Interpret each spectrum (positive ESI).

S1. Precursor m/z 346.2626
60.046;426(C2H6NO+) 97.102;288(C7H13+) 99.082;273 105.035;282(C7H5O+) 105.070;199(C8H9+)
107.050;319(C7H7O+) 107.086;314(C8H11+) 109.102;475(C8H13+) 121.101;204(C9H13+) 125.097;608(C8H13O+)
133.103;350 142.124;529(C8H16NO+) 155.108;1000(C9H15O2+) 160.136;551 173.121;815
180.103;373(C10H14NO2+) 189.112;266(C9H17O4+) 196.136;777 211.138;207 214.145;247(C11H20NO3+)
232.158;228 346.260;575(precursor)
Ion C18H36NO5+, likely [M+H]+ of C18H35NO5; structure open. It comes off at 243 s.

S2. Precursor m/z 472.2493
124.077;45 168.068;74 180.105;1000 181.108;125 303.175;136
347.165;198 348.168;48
Tentative formulas, best first: C23H39NO7P+ (score 0.08, explains 88%). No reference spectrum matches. It comes off at 245 s.

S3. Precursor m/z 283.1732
107.050;1000(C7H7O+) 108.054;71 133.067;97 147.083;87 152.133;79
165.141;47 235.220;111 263.216;541 264.219;74 281.227;312
Ion formula probably C19H23O2+. A better scan would help confirm this. It comes off at 246 s.

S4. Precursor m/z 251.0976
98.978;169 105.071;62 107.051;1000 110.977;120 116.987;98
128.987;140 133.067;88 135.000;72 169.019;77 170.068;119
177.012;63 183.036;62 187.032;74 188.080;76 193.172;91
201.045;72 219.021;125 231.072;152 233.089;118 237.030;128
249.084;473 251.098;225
Precursor loses H2O to 233.089. No formula scored well. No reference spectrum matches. It comes off at 246 s.

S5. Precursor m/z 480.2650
85.029;98(C4H5O2+) 107.051;1000(C7H7O+) 108.054;64 127.042;51 133.066;70(C9H9O+)
145.052;81 147.081;90(C10H11O+) 176.123;41 180.105;187 188.121;52
189.130;302(C13H17O+) 249.114;45 251.097;59 283.173;436(C12H27O7+) 284.177;109
357.145;66 477.260;90 478.291;118
[M+NH4]+ of C25H34O8; a weak lead is OCC1OC(OC(CCCCc2ccc(O)cc2)CCc2ccc(O)cc2)C(O)C(O)C1O or something close to it. A better scan would help confirm this. It comes off at 247 s.
Ranked candidates for C25H34O8 [M+NH4]+: OCC1OC(OC(CCCCc2ccc(O)cc2)CCc2ccc(O)cc2)C(O)C(O)C1O 0.61; OCC1OC(Oc2ccc(CCCCC(O)CCc3ccc(O)cc3)cc2)C(O)C(O)C1O 0.03; none of these 0.36

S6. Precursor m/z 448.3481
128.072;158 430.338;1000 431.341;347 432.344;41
Composition C27H46NO4+; not identified further. A better scan would help confirm this. It comes off at 248 s.

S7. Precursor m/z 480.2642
85.030;54(C4H5O2+) 107.050;1000(C7H7O+) 108.054;75 127.040;45(C6H7O3+) 133.066;97(C9H9O+)
145.052;40 147.083;111 159.000;73 177.009;61 180.105;49
189.131;308 251.098;52 283.173;394(C12H27O7+) 284.177;97 357.144;45
477.264;65 477.324;42 478.255;52 478.296;52 478.319;56
[M+NH4]+ of C25H34O8; a weak lead is OCC1OC(OC(CCCCc2ccc(O)cc2)CCc2ccc(O)cc2)C(O)C(O)C1O or something close to it. It comes off at 250 s.
Ranked candidates for C25H34O8 [M+NH4]+: OCC1OC(OC(CCCCc2ccc(O)cc2)CCc2ccc(O)cc2)C(O)C(O)C1O 0.68; OCC1OC(Oc2ccc(CCCCC(O)CCc3ccc(O)cc3)cc2)C(O)C(O)C1O 0.03; none of these 0.29

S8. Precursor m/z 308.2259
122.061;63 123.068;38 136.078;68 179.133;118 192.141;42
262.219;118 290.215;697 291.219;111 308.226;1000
Precursor loses H2O to 290.215, CH2O2 to 262.219. No formula scored well. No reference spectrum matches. It comes off at 252 s.

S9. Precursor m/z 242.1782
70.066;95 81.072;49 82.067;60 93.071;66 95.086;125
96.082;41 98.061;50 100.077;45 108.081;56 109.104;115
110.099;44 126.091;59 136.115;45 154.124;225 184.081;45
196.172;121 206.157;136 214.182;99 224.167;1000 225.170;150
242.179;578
Precursor loses H2O to 224.167, 2 H2O to 206.157, CH2O2 to 196.172. Fragments with one fitting formula: 154.124 C9H16NO+, 108.081 C7H10N+, 95.086 C7H11+, 93.071 C7H9+, 70.066 C4H8N+. No formula scored well. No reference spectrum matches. It comes off at 253 s.

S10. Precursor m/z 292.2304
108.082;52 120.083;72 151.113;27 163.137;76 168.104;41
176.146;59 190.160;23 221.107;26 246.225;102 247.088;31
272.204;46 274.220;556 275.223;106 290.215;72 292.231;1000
Ion C18H30NO2+, likely [M+H]+ of C18H29NO2; structure open. It comes off at 253 s.

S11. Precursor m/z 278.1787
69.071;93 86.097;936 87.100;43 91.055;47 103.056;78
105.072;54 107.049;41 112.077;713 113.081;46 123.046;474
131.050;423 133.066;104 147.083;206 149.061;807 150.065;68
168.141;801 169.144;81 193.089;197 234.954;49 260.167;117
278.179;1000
Precursor loses H2O to 260.167. Fragments with one fitting formula: 86.097 C5H12N+, 69.071 C5H9+. Possible markers: 86.097 (leucine or isoleucine immonium). No formula scored well. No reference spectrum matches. It comes off at 257 s.

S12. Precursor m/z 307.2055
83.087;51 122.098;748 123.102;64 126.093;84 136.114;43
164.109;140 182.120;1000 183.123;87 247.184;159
Precursor loses C2H4O2 to 247.184. Fragments with one fitting formula: 122.098 C8H12N+, 83.087 C6H11+. No formula scored well. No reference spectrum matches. It comes off at 259 s.

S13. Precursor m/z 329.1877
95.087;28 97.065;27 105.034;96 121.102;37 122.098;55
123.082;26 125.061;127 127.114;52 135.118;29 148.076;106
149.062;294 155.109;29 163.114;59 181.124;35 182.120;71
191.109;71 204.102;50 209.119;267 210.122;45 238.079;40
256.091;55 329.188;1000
Fragments with one fitting formula: 135.118 C10H15+, 123.082 C8H11O+, 121.102 C9H13+, 95.087 C7H11+. No formula scored well. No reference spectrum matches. It comes off at 261 s.

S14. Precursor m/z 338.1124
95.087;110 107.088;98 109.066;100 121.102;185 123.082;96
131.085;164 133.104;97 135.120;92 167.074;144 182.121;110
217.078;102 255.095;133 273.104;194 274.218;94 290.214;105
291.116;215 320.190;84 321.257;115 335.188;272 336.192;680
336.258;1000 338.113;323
Fragments with one fitting formula: 121.102 C9H13+, 95.087 C7H11+. No formula scored well. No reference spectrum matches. It comes off at 262 s.

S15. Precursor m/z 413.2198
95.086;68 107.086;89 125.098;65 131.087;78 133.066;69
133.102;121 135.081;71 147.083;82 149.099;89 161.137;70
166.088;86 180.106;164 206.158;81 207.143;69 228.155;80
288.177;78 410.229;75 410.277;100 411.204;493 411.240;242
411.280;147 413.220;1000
Fragments with one fitting formula: 125.098 C8H13O+, 95.086 C7H11+. No formula scored well. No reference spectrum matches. It comes off at 264 s.

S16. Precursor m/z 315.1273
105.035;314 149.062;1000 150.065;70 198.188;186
Ion formula probably C18H19O5+. Some main peaks are unassigned, so the spectrum may be mixed. It comes off at 264 s.

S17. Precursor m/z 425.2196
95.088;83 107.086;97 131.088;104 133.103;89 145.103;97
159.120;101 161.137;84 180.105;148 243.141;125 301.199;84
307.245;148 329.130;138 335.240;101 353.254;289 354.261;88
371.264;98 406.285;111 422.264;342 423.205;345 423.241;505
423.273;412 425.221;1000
Fragments with one fitting formula: 107.086 C8H11+. No formula scored well. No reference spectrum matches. It comes off at 265 s.

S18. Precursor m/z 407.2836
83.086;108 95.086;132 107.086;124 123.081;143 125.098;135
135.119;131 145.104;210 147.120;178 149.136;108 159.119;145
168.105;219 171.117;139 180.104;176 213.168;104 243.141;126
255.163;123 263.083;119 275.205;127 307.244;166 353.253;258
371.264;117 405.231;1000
Ion formula probably C24H39O5+. It comes off at 266 s.

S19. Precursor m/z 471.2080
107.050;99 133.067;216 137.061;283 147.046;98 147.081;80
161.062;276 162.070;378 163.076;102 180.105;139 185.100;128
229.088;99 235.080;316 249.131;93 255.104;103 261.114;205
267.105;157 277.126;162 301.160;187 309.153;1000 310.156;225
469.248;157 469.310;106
Ion formula probably C26H31O8+. It comes off at 267 s.

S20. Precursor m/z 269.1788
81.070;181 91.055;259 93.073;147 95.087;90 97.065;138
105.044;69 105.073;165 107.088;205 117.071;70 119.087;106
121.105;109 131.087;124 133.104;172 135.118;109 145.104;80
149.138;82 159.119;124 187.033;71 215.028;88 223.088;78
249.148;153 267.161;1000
Fragments with one fitting formula: 149.138 C5H17N4O+, 135.118 C10H15+, 95.087 C7H11+, 81.070 C6H9+. No formula scored well. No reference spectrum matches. It comes off at 267 s.

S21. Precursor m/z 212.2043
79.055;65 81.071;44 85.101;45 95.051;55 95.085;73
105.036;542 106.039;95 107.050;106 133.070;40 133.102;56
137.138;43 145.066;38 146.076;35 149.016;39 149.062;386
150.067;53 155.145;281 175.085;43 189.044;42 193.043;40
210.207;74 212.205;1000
Fragments with one fitting formula: 81.071 C6H9+. No formula scored well. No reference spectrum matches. It comes off at 269 s.

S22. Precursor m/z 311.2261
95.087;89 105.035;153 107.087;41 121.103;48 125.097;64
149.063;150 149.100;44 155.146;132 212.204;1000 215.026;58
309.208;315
Ion formula probably C18H31O4+. A better scan would help confirm this. Some main peaks are unassigned, so the spectrum may be mixed. It comes off at 271 s.

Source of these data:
Organism or sample type: Homo sapiens
Mass spectrometer: impact
Sample: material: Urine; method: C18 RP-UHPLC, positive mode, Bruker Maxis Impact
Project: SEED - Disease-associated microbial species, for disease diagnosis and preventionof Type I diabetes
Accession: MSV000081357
